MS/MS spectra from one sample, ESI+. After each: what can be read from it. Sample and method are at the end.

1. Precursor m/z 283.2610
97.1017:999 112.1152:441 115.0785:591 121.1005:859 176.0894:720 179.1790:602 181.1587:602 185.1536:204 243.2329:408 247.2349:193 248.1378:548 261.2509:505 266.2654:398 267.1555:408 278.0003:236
Ion formula probably C18H35O2+. This scan alone may not settle the call. tR 72 s.

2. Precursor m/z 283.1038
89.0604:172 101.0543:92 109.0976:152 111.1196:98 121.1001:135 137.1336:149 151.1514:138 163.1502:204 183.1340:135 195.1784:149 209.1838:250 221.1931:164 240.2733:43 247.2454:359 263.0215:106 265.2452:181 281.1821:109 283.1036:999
Ion formula probably C14H16N2NaO3+. Another ion of the same compound would help confirm this. tR 75 s.

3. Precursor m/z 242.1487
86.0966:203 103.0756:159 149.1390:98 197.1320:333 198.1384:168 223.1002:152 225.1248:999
Tentatively CC(C)CC1NC(=O)C(CCC(N)=O)NC1=O or a related isomer (C11H19N3O3, [M+H]+). tR 106 s.
Possible structures for C11H19N3O3 [M+H]+ (probability): CC(C)CC1NC(=O)C(CCC(N)=O)NC1=O (69%) | not listed (31%)

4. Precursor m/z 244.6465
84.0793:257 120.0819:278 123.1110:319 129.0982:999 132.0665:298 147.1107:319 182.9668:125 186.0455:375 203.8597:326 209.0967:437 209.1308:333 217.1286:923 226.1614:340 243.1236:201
No annotation. tR 112 s.

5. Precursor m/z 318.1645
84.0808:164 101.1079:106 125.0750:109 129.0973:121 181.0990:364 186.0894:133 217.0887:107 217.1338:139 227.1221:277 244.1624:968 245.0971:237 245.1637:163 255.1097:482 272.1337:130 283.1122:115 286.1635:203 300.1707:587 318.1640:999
Losses from the precursor: C2H2O3 to 244.1624. Low-mass fragments fit 101.1079 C5H13N2+, 84.0808 C5H10N+. Possible markers: 84.0808 (lysine or pipecolate immonium). tR 125 s.

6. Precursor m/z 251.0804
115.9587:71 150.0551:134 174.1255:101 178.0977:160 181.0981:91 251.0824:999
C10H16N2NaO2S+; most likely C10H16N2O2S as [M+Na]+. No structure assigned. Another ion of the same compound would help confirm this. tR 126 s.

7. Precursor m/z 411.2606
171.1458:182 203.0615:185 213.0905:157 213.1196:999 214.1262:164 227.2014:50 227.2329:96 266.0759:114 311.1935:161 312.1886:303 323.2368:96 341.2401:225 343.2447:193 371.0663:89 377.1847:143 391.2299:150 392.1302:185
Likely CC(C)C(N)C(=O)NC(C(=O)N1CCCC1C(=O)N1CCCC1C(=O)O)C(C)C or a close isomer (C20H34N4O5, [M+H]+). This scan alone may not settle the call. tR 127 s.
Possible structures for C20H34N4O5 [M+H]+ (probability): CC(C)C(N)C(=O)NC(C(=O)N1CCCC1C(=O)N1CCCC1C(=O)O)C(C)C (72%) | not listed (28%)

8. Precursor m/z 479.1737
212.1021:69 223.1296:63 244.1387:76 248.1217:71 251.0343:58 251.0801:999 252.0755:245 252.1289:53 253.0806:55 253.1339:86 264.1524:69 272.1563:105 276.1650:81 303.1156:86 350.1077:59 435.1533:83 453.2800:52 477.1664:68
Ion formula probably C20H32N4NaO4S2+. This scan alone may not settle the call. tR 137 s.

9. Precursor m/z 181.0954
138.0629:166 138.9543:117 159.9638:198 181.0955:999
Ion formula probably C9H13N2O2+. May be an in-source fragment. tR 137 s.

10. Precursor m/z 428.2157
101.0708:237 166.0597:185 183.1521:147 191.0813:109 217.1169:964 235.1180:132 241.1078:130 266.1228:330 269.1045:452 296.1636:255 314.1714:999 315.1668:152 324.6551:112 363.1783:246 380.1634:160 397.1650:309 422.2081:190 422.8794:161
Candidate ion formulas, none certain: C23H30N3O5+ (81% of fragment height). Low-mass fragments fit 101.0708 C4H9N2O+. tR 137 s.

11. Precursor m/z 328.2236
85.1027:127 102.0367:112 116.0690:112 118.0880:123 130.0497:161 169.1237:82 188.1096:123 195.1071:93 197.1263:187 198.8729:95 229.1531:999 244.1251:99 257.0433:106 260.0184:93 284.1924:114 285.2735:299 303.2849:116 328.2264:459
Ion formula probably C16H30N3O4+. tR 141 s.
Possible structures for C16H29N3O4 [M+H]+ (probability): Diprotin B, CC(C)CC(NC(=O)C1CCCN1C(=O)C(N)C(C)C)C(=O)O (20%) | CCC(C)C(NC(=O)C1CCCN1C(=O)C(N)C(C)C)C(=O)O (8%) | Val-Leu-Pro, CC(C)CC(NC(=O)C(N)C(C)C)C(=O)N1CCCC1C(=O)O (6%) | not listed (66%)

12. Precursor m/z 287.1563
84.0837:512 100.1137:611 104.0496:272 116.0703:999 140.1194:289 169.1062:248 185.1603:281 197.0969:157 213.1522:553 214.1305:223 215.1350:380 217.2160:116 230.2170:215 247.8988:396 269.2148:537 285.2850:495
Ion formula probably C13H23N2O5+. This scan alone may not settle the call. Much of the strong signal is not assigned to this ion. tR 142 s.

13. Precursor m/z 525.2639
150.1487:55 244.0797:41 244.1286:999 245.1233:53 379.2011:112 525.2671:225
C23H37N6O8+; most likely C23H36N6O8 as [M+H]+. No structure assigned. Likely class: Polypeptides. This scan alone may not settle the call. tR 143 s.

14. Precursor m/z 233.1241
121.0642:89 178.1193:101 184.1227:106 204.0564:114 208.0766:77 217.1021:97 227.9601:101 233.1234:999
Ion formula C11H18N2NaO2+; adduct and structure open. Another ion of the same compound would help confirm this. tR 150 s.

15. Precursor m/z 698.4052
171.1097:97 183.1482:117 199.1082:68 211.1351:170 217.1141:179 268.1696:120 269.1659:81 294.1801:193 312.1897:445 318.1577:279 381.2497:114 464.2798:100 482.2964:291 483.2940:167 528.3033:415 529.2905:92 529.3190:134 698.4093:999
C32H56N7O10+; most likely C32H55N7O10 as [M+H]+. No structure assigned. This scan alone may not settle the call. tR 150 s.

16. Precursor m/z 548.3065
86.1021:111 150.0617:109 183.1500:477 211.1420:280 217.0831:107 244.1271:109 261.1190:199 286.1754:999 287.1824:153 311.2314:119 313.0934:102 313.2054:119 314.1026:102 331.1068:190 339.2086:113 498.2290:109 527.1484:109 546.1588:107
Ion formula probably C27H42N5O7+. tR 158 s.

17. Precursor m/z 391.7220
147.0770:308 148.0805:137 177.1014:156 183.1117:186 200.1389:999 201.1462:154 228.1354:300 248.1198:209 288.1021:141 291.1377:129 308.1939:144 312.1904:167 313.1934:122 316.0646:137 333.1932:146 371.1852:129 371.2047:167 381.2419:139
No confident match or formula. tR 162 s.

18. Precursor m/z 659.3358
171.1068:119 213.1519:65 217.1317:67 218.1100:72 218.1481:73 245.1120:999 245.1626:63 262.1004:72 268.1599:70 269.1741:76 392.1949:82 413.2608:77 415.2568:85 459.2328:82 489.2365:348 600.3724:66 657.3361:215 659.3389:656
Tentatively CC(NC(=O)C(N)C(C)C)C(=O)N1CCCC1C(=O)NC(Cc1ccccc1)C(=O)N1CCCC1C(=O)NC(CCC(=O)O)C(=O)O or a related isomer (C32H46N6O9, [M+H]+). This scan alone may not settle the call. tR 162 s.
Possible structures for C32H46N6O9 [M+H]+ (probability): CC(NC(=O)C(N)C(C)C)C(=O)N1CCCC1C(=O)NC(Cc1ccccc1)C(=O)N1CCCC1C(=O)NC(CCC(=O)O)C(=O)O (59%) | not listed (41%)

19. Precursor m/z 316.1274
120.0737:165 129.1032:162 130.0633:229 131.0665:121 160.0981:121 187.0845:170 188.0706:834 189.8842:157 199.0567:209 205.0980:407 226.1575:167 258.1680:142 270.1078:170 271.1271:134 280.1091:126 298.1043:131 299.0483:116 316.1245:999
Losses from the precursor: C5H7NO3 to 187.0845. Low-mass fragments fit 129.1032 C6H13N2O+. tR 163 s.

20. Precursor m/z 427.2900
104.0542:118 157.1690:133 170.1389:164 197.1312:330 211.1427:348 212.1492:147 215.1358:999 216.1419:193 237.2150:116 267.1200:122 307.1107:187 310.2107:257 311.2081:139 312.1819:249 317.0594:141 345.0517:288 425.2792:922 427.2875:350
C21H39N4O5+; most likely C21H38N4O5 as [M+H]+. No structure assigned. This scan alone may not settle the call. tR 164 s.

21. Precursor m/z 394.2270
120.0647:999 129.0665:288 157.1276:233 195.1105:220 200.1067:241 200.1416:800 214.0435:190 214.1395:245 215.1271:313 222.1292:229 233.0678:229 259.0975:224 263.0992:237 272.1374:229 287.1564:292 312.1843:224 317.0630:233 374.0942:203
Low-mass fragments fit 120.0647 C4H10NO3+. tR 169 s.

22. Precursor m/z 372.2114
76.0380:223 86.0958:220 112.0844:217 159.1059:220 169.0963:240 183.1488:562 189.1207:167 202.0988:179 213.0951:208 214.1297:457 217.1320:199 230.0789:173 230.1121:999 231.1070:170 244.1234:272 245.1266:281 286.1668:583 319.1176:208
Low-mass fragments fit 86.0958 C5H12N+, 76.0380 C2H6NO2+. Possible markers: 86.0958 (leucine or isoleucine immonium). tR 173 s.

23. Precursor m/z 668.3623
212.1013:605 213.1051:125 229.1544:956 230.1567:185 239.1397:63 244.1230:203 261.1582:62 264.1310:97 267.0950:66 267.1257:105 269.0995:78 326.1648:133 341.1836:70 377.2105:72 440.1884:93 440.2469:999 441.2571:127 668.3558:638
C30H50N7O10+; most likely C30H49N7O10 as [M+H]+. No structure assigned. This scan alone may not settle the call. tR 173 s.

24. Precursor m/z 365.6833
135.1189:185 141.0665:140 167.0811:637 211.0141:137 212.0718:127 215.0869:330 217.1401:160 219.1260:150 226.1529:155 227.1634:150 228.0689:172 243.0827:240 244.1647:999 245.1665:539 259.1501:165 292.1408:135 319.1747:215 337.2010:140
Unknown. tR 175 s.

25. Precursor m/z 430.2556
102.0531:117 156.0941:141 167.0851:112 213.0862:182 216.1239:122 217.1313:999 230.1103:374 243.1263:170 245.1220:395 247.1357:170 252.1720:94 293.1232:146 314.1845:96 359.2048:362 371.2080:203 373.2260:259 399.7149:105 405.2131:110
Low-mass fragments fit 102.0531 C4H8NO2+. tR 178 s.

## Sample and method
Source: Staphylococcus aureus
Acquired on: maXis
Sample: extract: ethyl acetate/methanol 50/50, SPE Oasis HLB; material: bacterial isolate extract; clinical group: atopic dermatitis
Study: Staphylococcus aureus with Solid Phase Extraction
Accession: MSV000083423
